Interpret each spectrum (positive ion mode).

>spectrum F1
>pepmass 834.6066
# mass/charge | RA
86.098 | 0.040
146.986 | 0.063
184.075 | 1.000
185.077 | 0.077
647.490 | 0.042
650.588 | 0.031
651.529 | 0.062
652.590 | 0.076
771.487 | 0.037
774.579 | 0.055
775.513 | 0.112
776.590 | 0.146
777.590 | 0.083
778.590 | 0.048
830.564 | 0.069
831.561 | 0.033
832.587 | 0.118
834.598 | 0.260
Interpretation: Probably PC 40:6, C48H84NO8P, as [M+H]+. RT = 589 s.
Peaks: 86.098 C5H12N+; 146.986 C4H4O4P+; 774.579 C46H81NO6P+ (loss of C2H4O2); 776.590 C46H83NO6P+ (loss of C2H2O2); 834.598 C48H85NO8P+ (precursor)

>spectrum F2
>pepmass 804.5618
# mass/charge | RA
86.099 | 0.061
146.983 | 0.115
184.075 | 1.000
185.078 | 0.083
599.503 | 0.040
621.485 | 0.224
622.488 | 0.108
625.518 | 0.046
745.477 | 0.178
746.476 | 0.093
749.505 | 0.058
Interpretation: A weak lead: PC 38:7, C46H78NO8P, [M+H]+. A better scan would help confirm this. RT = 579 s.
Peaks: 146.983 C4H4O4P+; 745.477 C43H70O8P+ (loss of C3H9N); 746.476 C42H69NO8P+ (loss of C4H10); 749.505 C43H74O8P+ (loss of C3H5N)

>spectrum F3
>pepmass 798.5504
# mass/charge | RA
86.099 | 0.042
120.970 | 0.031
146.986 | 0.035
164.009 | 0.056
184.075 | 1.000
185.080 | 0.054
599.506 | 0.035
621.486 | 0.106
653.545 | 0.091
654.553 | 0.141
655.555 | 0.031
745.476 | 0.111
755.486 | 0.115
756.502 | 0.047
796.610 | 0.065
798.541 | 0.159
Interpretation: Best ion formula, uncertain: C45H78NNaO7P+. Class: Glycerophospholipids. This ion alone may not settle the call. RT = 612 s

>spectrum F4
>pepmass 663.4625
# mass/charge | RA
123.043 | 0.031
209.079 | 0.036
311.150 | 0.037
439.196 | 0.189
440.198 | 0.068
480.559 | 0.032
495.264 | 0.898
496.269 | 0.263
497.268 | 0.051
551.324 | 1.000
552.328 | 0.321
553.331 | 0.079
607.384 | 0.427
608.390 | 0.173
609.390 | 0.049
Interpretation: Likely Tris(2,4-di-tert-butylphenyl)phosphate, CC(C)(C)c1ccc(OP(=O)(Oc2ccc(C(C)(C)C)cc2C(C)(C)C)Oc2ccc(C(C)(C)C)cc2C(C)(C)C)c(C(C)(C)C)c1 (C42H63O4P, [M+H]+). Class: Organic phosphoric acids and derivatives. RT = 674 s.
Structure candidates for C42H63O4P [M+H]+, most likely first: Tris(2,4-di-tert-butylphenyl)phosphate, CC(C)(C)c1ccc(OP(=O)(Oc2ccc(C(C)(C)C)cc2C(C)(C)C)Oc2ccc(C(C)(C)C)cc2C(C)(C)C)c(C(C)(C)C)c1: 0.83; not listed: 0.17
Peaks: 495.264 C30H40O4P+ (loss of C12H24); 551.324 C34H48O4P+ (loss of C8H16); 607.384 C38H56O4P+ (loss of C4H8)

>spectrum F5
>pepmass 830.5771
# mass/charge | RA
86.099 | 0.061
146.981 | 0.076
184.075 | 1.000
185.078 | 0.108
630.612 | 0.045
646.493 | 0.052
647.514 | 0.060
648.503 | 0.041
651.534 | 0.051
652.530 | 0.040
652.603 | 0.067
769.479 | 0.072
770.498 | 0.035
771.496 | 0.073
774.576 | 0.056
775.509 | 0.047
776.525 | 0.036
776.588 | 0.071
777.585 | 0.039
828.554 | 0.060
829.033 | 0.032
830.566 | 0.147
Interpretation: C48H81NO8P+; most likely C48H80NO8P as [M+H]+. No structure assigned. Class: Glycerophospholipids. RT = 590 s.
Peaks: 652.603 C44H78NO2+ (loss of C4H3O6P); 771.496 C45H72O8P+ (loss of C3H9N); 774.576 C46H81NO6P+ (loss of C2O2); 830.566 C48H81NO8P+ (precursor)

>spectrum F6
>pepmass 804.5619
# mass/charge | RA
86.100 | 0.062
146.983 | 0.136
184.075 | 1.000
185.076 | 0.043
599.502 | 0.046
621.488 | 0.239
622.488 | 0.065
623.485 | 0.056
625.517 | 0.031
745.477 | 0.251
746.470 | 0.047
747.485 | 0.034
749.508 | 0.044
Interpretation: Probably PC 38:7, C46H78NO8P, as [M+H]+. A better scan would help confirm this. RT = 642 s.
Peaks: 146.983 C4H4O4P+; 599.502 C39H67O4+; 745.477 C43H70O8P+ (loss of C3H9N); 746.470 C42H69NO8P+ (loss of C4H10); 749.508 C43H74O8P+ (loss of C3H5N)

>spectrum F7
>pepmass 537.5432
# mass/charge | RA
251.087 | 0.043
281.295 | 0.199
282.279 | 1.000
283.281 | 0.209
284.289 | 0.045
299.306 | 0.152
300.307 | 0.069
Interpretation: [M+H]+ of C34H68N2O2; a weak lead is N-[2-(hexadecanoylamino)ethyl]hexadecanamide, CCCCCCCCCCCCCCCC(=O)NCCNC(=O)CCCCCCCCCCCCCCC or something close to it. Class: Fatty Acyls. RT = 687 s.
Structure candidates for C34H68N2O2 [M+H]+, most likely first: N-[2-(hexadecanoylamino)ethyl]hexadecanamide, CCCCCCCCCCCCCCCC(=O)NCCNC(=O)CCCCCCCCCCCCCCC: 0.67; not listed: 0.33
Peaks: 281.295 C18H37N2+; 282.279 C18H36NO+; 299.306 C18H39N2O+

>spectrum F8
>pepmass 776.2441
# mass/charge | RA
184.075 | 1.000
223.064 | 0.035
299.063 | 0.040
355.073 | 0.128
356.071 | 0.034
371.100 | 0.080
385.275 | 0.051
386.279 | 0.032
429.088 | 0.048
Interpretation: Reads as siloxane background ion. A better scan would help confirm this. RT = 598 s

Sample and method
Species: Homo sapiens
MS platform: maXis
Study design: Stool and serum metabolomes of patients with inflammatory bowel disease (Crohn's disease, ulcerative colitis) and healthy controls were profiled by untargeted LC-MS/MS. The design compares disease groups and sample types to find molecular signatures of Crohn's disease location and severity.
Sample: clinical group: inflammatory bowel disease; material: blood serum
Data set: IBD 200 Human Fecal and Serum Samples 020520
Keywords: human, fecal, IBD
